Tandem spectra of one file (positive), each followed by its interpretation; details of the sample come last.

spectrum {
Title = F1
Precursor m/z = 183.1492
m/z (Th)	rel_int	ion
75.0256	646
85.0630	677
90.9479	831
109.0688	646
110.1029	707
124.0726	923
125.0399	739
131.9725	707
148.9749	707
156.1377	10000	C9H18NO+
159.9694	1138
166.0991	707
180.0866	923
183.1497	4492	precursor
}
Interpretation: Ion formula probably C10H19N2O+. Retention time: 2.9 min.

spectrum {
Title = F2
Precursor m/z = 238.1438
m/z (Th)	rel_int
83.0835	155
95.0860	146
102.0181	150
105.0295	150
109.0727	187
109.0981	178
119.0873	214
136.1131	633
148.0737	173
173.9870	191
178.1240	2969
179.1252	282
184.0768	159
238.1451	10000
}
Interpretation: Likely formula C13H19NO3 ([M+H]+, ion C13H20NO3+). Retention time: 3.4 min.

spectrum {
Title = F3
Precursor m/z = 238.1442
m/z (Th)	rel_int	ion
83.0125	397	C4H3O2+
107.9669	294
121.0879	345
136.1089	535
148.0796	449
149.9829	518
157.0192	294
178.1230	3782	C11H16NO+
179.1219	725
191.0088	605
200.0249	535
216.9613	345
235.0945	622
238.1432	10000	precursor
}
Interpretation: Ion formula probably C13H20NO3+. Retention time: 3.4 min.

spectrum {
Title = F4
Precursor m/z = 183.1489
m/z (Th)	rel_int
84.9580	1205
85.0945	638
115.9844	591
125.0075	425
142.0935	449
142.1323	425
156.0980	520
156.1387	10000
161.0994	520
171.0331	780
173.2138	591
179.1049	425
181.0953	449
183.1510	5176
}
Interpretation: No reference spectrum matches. Formula: undetermined. Neutral losses: HCN to 156.1387. Low-mass fragments fit 156.1387 C9H18NO+. Retention time: 3.0 min.

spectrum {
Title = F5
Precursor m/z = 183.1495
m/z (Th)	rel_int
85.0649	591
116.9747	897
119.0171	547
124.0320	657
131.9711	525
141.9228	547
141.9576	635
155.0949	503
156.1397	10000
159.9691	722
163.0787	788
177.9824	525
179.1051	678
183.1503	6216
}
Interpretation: The ion is C10H19N2O+. A better scan would help confirm this. Retention time: 2.9 min.

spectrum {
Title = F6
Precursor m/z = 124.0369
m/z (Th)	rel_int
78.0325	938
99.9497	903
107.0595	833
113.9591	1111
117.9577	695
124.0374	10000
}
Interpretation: Ion formula probably C4H7NNaO2+. Retention time: 3.2 min.

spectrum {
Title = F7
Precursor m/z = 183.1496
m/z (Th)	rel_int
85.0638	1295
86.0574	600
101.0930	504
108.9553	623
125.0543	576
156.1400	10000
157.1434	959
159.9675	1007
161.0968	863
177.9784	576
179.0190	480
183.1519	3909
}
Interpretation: The ion is C10H19N2O+. A better scan would help confirm this. Some main peaks are unassigned, so the spectrum may be mixed. Retention time: 2.9 min.

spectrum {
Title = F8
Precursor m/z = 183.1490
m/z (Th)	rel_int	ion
80.9512	994
85.0613	828
97.9647	894
110.0217	927
113.9611	729
124.0377	1655
125.9535	927
143.9746	894
155.9506	927
155.9741	1192
156.1392	10000	C9H18NO+
157.1210	762
157.1453	894
183.1493	6855	precursor
}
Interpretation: Ion formula probably C10H19N2O+. Retention time: 3.0 min.

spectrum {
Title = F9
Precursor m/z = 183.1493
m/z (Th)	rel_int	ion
85.0620	548
90.9483	657
95.0845	657	C7H11+
99.0886	521
119.0227	603
126.0305	712
126.0539	657
148.9793	466
156.1392	10000	C9H18NO+
157.1441	822
159.9673	1096
161.1089	685
162.0344	1123
183.1499	1644	precursor
}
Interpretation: Likely formula C10H18N2O ([M+H]+, ion C10H19N2O+). A better scan would help confirm this. Retention time: 3.0 min.

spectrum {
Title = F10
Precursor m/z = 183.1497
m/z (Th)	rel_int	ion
105.0325	759
113.0421	759
123.0858	886
126.9621	1013
132.9569	411
138.0672	665
141.0308	949
156.1148	759
156.1388	10000	C9H18NO+
157.1432	2025
162.0334	854
173.9772	728
178.9541	570
183.1531	2025
}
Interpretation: Likely formula C10H18N2O ([M+H]+, ion C10H19N2O+). A better scan would help confirm this. Retention time: 2.9 min.

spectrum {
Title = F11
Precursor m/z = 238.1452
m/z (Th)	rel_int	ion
85.0659	327
94.0787	269
148.0742	558
150.1063	404
178.1222	6729	C11H16NO+
179.1264	1202
219.0038	288
224.1114	317
238.1433	10000	precursor
}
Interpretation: Likely formula C13H19NO3 ([M+H]+, ion C13H20NO3+). A better scan would help confirm this. Retention time: 3.4 min.

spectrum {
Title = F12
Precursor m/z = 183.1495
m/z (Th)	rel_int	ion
100.9340	825
106.9435	502
125.0425	1039
130.9666	932
156.1374	10000	C9H18NO+
157.1370	932
159.9662	1685
164.0300	1147
176.0067	968
183.1497	2294	precursor
}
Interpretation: Ion formula probably C10H19N2O+. Retention time: 2.9 min.

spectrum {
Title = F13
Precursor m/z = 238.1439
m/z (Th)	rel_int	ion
85.1008	190	C6H13+
137.0963	203	C9H13O+
148.0727	491
178.1219	4690	C11H16NO+
179.1265	275
238.1446	10000	precursor
}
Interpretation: Likely formula C13H19NO3 ([M+H]+, ion C13H20NO3+). A better scan would help confirm this. Retention time: 3.4 min.

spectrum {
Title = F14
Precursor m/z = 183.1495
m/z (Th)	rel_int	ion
84.9599	868
85.0651	968	C5H9O+
111.1150	417
116.0088	518
137.1140	451
149.0597	451
156.1385	10000	C9H18NO+
157.1399	1052
160.0625	551
162.0097	451
183.1493	4490	precursor
}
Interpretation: Likely formula C10H18N2O ([M+H]+, ion C10H19N2O+). A better scan would help confirm this. Retention time: 2.9 min.

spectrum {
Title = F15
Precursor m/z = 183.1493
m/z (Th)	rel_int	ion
77.0035	931
84.0448	931	C4H6NO+
116.9856	1012
123.0446	1741
141.9545	972
153.0071	891
156.1378	10000	C9H18NO+
157.1381	1417
158.9639	972
159.9676	607
166.0871	1335
179.0212	810
179.1101	1093
183.1478	5586	precursor
}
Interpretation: Likely formula C10H18N2O ([M+H]+, ion C10H19N2O+). A better scan would help confirm this. Retention time: 2.9 min.

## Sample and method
Sample metadata: blank or medium control
